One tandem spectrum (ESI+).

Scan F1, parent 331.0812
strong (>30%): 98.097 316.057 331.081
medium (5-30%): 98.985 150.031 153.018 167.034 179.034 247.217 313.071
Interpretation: Mass differences fit H2O to 313.071. Main product ions: 313.071 C17H13O6+, 179.034 C9H7O4+, 167.034 C8H7O4+, 153.018 C7H5O4+. Ion formula probably C17H15O7+. Collision energy 27.5.

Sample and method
Organism listed for the study: Ormosia hosiei
Acquired on: Q Exactive
Data set: Reference metabolome of Ormosia hosiei, several tissues, redundant spectra removed
